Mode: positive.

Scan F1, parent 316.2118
dominant (above 50% of base peak):
316.212 [C16H30NO5+ precursor]	216.123 [C10H18NO4+ (C6H12O lost)]
major (15-50%):
159.065 [C7H11O4+ (C9H19NO lost)]	176.092 [C7H14NO4+ (C9H16O lost)]
minor (4-15%):
116.107 [C6H14NO+]	123.117 [C9H15+ (C7H15NO5 lost)]	115.039 [C5H7O3+]	102.091 [C5H12NO+]	85.065 [C5H9O+]	99.044 [C5H7O2+]	84.081 [C5H10N+]
trace (below 4%):
144.065	81.070	260.149	184.170
Which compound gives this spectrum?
[M+H]+ of C16H29NO5; best candidate, uncertain: COC(=O)CCC(=O)OCCN1C(C)(C)CC(O)CC1(C)C. (p = 0.66). Retention 1.3 min.
Structure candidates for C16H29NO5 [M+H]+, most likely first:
COC(=O)CCC(=O)OCCN1C(C)(C)CC(O)CC1(C)C 0.66
C=C(CC(=O)OC)OOCCN1C(C)(C)CC(O)CC1(C)C 0.06
COC(=O)CCC(=O)OCCN1C(C)(C)CCC(O)C1(C)C 0.03
none of these 0.25

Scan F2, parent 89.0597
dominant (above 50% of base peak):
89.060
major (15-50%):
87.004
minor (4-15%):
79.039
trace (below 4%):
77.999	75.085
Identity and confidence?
Ion formula C4H9O2+; adduct and structure open. This scan alone may not settle the call. Retention 1.5 min.

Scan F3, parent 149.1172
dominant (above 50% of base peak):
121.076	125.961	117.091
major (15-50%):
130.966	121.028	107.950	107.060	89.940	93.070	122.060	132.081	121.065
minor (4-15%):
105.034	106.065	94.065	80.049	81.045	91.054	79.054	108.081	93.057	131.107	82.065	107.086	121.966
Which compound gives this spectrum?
Ion formula probably C7H17O3+. This scan alone may not settle the call. Retention 1.5 min.

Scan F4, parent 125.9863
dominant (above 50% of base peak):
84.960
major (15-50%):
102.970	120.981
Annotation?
Reads as calcium adduct ion (CaC3H4NO2+). (p = 0.65). Retention 1.3 min.

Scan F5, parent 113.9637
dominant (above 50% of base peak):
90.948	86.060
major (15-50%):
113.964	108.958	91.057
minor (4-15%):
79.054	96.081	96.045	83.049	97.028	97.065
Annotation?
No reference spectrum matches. No confident formula. Retention 1.2 min.

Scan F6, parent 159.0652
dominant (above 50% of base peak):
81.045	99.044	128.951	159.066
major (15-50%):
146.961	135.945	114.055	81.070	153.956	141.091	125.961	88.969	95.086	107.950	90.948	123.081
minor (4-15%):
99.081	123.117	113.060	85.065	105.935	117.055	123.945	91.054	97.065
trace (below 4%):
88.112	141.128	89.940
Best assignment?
Ion formula C7H11O4+; adduct and structure open. This scan alone may not settle the call. Retention 1.4 min.

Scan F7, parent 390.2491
dominant (above 50% of base peak):
102.091 [C5H12NO+]	390.250 [C19H36NO7+ precursor]
major (15-50%):
123.117 [C9H15+]	146.118 [C7H16NO2+]
minor (4-15%):
84.081 [C5H10N+]	81.070 [C6H9+]	189.075 [C8H13O5+]	128.107 [C7H14NO+]
trace (below 4%):
290.159	184.169	120.081	86.060	145.049	106.086
What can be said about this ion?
Ion C19H36NO7+, likely [M+H]+ of C19H35NO7; structure open. (p = 0.70). Retention 1.5 min.

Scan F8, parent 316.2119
dominant (above 50% of base peak):
316.212 [C16H30NO5+ precursor]	216.123 [C10H18NO4+ (C6H12O lost)]
major (15-50%):
159.065 [C7H11O4+ (C9H19NO lost)]	176.092 [C7H14NO4+ (C9H16O lost)]
minor (4-15%):
116.107 [C6H14NO+]	123.117 [C9H15+ (C7H15NO5 lost)]	102.091 [C5H12NO+]	115.039 [C5H7O3+]	84.081 [C5H10N+]	85.065 [C5H9O+]	99.044 [C5H7O2+]
trace (below 4%):
81.070	144.066
Which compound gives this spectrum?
[M+H]+ of C16H29NO5; best candidate, uncertain: COC(=O)CCC(=O)OCCN1C(C)(C)CC(O)CC1(C)C. (p = 0.66). Retention 1.2 min.
Structure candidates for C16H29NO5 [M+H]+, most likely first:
COC(=O)CCC(=O)OCCN1C(C)(C)CC(O)CC1(C)C 0.66
C=C(CC(=O)OC)OOCCN1C(C)(C)CC(O)CC1(C)C 0.06
COC(=O)CCC(=O)OCCN1C(C)(C)CCC(O)C1(C)C 0.03
none of these 0.25

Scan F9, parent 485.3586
dominant (above 50% of base peak):
102.091 [C5H12NO+]	485.358 [C26H49N2O6+ precursor]
minor (4-15%):
302.196 [C15H28NO5+ (piece *OC(=O)CCC(=O)OC1CC(C)(C)N(CCO)C(C)(C)C1)]	123.117 [C9H15+]	184.170 [C11H22NO+ (piece *C1CC(C)(C)N(CCO)C(C)(C)C1)]	84.081 [C5H10N+ tetrahydropyridinium (piperidine type)]	128.107 [C7H14NO+]
trace (below 4%):
81.070
Identity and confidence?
Likely CC1(C)CC(OC(=O)CCC(=O)OC2CC(C)(C)N(CCO)C(C)(C)C2)CC(C)(C)N1CCO (C26H48N2O6, [M+H]+). (p = 0.72). Retention 1.4 min.
Structure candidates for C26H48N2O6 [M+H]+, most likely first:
CC1(C)CC(OC(=O)CCC(=O)OC2CC(C)(C)N(CCO)C(C)(C)C2)CC(C)(C)N1CCO 0.72
CCON1C(C)(C)CC(OC(=O)CCC(=O)OC2CC(C)(C)N(OCC)C(C)(C)C2)CC1(C)C 0.04
none of these 0.24

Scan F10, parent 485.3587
dominant (above 50% of base peak):
102.091 [C5H12NO+]	485.359 [C26H49N2O6+ precursor]
minor (4-15%):
302.196 [C15H28NO5+ (piece *OC(=O)CCC(=O)OC1CC(C)(C)N(CCO)C(C)(C)C1)]	123.117 [C9H15+]	184.170 [C11H22NO+ (piece *C1CC(C)(C)N(CCO)C(C)(C)C1)]	84.081 [C5H10N+ tetrahydropyridinium (piperidine type)]	128.107 [C7H14NO+]
trace (below 4%):
81.070
Best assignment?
Likely CC1(C)CC(OC(=O)CCC(=O)OC2CC(C)(C)N(CCO)C(C)(C)C2)CC(C)(C)N1CCO (C26H48N2O6, [M+H]+). Class: Piperidines. (p = 0.72). Retention 1.3 min.
Structure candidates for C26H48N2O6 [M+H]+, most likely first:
CC1(C)CC(OC(=O)CCC(=O)OC2CC(C)(C)N(CCO)C(C)(C)C2)CC(C)(C)N1CCO 0.72
CCON1C(C)(C)CC(OC(=O)CCC(=O)OC2CC(C)(C)N(OCC)C(C)(C)C2)CC1(C)C 0.04
none of these 0.24

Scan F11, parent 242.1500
dominant (above 50% of base peak):
197.128 [C10H17N2O2+ (CH3NO lost)]	86.097 [C5H12N+ (C6H8N2O3 lost)]
major (15-50%):
84.045 [C4H6NO+ (C7H14N2O2 lost)]	225.124 [C11H17N2O3+ (NH3 lost)]
minor (4-15%):
129.066 [C5H9N2O2+ (C6H11NO lost)]	141.066 [C6H9N2O2+ (C5H11NO lost)]
trace (below 4%):
129.102	131.118
Annotation?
Tentatively CC(C)CC1NC(=O)C(CCC(N)=O)NC1=O or a related isomer (C11H19N3O3, [M+H]+). (p = 0.63). Retention 1.3 min.
Structure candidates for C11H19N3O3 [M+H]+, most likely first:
CC(C)CC1NC(=O)C(CCC(N)=O)NC1=O 0.63
3-(5-butan-2-yl-3,6-dioxopiperazin-2-yl)propanamide, CCC(C)C1NC(=O)C(CCC(N)=O)NC1=O (in silico) 0.03
none of these 0.34

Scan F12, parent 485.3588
dominant (above 50% of base peak):
102.091 [C5H12NO+]	485.359 [C26H49N2O6+ precursor]
minor (4-15%):
302.196 [C15H28NO5+ (piece *OC(=O)CCC(=O)OC1CC(C)(C)N(CCO)C(C)(C)C1)]	184.170 [C11H22NO+ (piece *C1CC(C)(C)N(CCO)C(C)(C)C1)]	123.117 [C9H15+]	84.081 [C5H10N+ tetrahydropyridinium (piperidine type)]	128.107 [C7H14NO+]
trace (below 4%):
81.070
Best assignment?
Likely CC1(C)CC(OC(=O)CCC(=O)OC2CC(C)(C)N(CCO)C(C)(C)C2)CC(C)(C)N1CCO (C26H48N2O6, [M+H]+). Class: Piperidines. (p = 0.72). Retention 1.2 min.
Structure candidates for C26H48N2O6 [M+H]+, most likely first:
CC1(C)CC(OC(=O)CCC(=O)OC2CC(C)(C)N(CCO)C(C)(C)C2)CC(C)(C)N1CCO 0.72
CCON1C(C)(C)CC(OC(=O)CCC(=O)OC2CC(C)(C)N(OCC)C(C)(C)C2)CC1(C)C 0.04
none of these 0.24

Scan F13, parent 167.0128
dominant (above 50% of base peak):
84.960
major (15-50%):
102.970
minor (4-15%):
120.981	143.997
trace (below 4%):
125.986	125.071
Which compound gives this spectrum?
Reads as inorganic or metal-containing ion. (p = 0.80). Retention 1.5 min.

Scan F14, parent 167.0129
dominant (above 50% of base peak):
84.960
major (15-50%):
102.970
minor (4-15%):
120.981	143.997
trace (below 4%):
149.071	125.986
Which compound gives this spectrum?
Reads as inorganic or metal-containing ion. (p = 0.80). Retention 1.3 min.

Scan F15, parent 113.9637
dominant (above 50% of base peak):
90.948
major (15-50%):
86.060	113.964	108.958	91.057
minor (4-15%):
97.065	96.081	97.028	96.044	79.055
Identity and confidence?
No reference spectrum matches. No confident formula. Retention 1.4 min.

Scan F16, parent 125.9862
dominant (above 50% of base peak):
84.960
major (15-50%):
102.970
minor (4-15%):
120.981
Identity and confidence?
Reads as calcium adduct ion (CaC3H4NO2+). (p = 0.65). Retention 1.4 min.

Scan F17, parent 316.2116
dominant (above 50% of base peak):
316.212 [C16H30NO5+ precursor]	116.107 [C6H14NO+]
major (15-50%):
216.123 [C10H18NO4+ (C6H12O lost)]	123.117 [C9H15+ (C7H15NO5 lost)]
minor (4-15%):
159.065 [C7H11O4+ (C9H19NO lost)]	176.092 [C7H14NO4+ (C9H16O lost)]	81.070 [C6H9+]	84.081 [C5H10N+]	76.076 [C3H10NO+]	116.071 [C5H10NO2+]
trace (below 4%):
102.091 [C5H12NO+]	173.128	115.039	85.065	142.123	86.097	99.044
Best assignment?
[M+H]+ of C16H29NO5; best candidate, uncertain: COC(=O)CCC(=O)OCCN1C(C)(C)CC(O)CC1(C)C. (p = 0.67). Retention 1.5 min.
Structure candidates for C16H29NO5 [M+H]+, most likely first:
COC(=O)CCC(=O)OCCN1C(C)(C)CC(O)CC1(C)C 0.67
C=C(CC(=O)OC)OOCCN1C(C)(C)CC(O)CC1(C)C 0.07
COC(=O)CCC(=O)OCCN1C(C)(C)CCC(O)C1(C)C 0.03
none of these 0.23

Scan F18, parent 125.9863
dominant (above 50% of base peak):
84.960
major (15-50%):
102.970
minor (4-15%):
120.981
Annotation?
Reads as calcium adduct ion (CaC3H4NO2+). (p = 0.65). Retention 1.2 min.

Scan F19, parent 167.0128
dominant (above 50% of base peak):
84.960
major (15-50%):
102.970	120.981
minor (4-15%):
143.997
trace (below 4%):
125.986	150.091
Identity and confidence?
Reads as inorganic or metal-containing ion. (p = 0.80). Retention 1.4 min.

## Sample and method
Source: Homo sapiens
Acquired on: Q Exactive
Extract: methanol-water (1:1)
Clinical group: no disease reported
Material: tooth powder
Method: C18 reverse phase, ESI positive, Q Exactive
Study: phase2 1000 teeth
Tags: Teeth, Stains
Repository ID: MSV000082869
